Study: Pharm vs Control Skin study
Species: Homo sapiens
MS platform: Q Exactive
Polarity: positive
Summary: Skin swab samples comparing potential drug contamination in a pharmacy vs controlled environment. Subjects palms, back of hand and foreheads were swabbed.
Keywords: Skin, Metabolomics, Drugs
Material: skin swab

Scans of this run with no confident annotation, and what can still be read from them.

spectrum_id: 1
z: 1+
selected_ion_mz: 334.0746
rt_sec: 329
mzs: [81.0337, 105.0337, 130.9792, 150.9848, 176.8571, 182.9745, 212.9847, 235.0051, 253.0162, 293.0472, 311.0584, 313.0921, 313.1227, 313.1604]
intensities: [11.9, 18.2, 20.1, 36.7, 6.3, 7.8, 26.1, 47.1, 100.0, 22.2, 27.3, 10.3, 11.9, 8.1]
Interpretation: Reads as iron adduct ion (FeC15H20NO4+). Confidence 0.58.

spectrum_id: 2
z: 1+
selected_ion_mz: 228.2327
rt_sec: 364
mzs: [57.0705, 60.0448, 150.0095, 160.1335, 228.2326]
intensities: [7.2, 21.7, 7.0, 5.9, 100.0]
annotation: ["C4H9+", "C2H6NO+", null, null, "C14H30NO+ (precursor)"]
Interpretation: Ion C14H30NO+, likely [M+H]+ of C14H29NO; structure open. Confidence 0.83.
Ranked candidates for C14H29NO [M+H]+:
  CC(=O)NCCCCCCCCCC(C)C (in silico) (10%)
  N-dodecylacetamide, CCCCCCCCCCCCNC(C)=O (7%)
  not listed (83%)

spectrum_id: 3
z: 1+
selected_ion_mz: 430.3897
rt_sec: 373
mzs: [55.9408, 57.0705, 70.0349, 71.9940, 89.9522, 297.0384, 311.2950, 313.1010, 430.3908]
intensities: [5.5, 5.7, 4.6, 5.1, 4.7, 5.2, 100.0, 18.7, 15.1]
annotation: [null, "C4H9+", null, null, null, null, "C20H39O2+", null, "C25H52NO4+ (precursor)"]
Interpretation: Ion formula probably C25H52NO4+. Confidence 0.83.

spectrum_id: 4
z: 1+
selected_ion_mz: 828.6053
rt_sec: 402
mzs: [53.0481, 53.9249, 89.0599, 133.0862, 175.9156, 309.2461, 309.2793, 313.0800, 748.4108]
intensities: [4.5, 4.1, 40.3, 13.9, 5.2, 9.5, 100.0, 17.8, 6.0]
annotation: [null, null, "C4H9O2+", "C6H13O3+", null, null, "C20H37O2+", "C13H15NO8+•", null]
Interpretation: [M+NH4]+ of C42H82O14; a weak lead is CCCCCCCCC=CCCCCCCCC(=O)OCCOCCOCCOCCOCCOCCOCCOCCOCCOCCOCCOCCO or something close to it. Confidence 0.64.
Ranked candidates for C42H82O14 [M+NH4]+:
  CCCCCCCCC=CCCCCCCCC(=O)OCCOCCOCCOCCOCCOCCOCCOCCOCCOCCOCCOCCO (64%)
  not listed (36%)
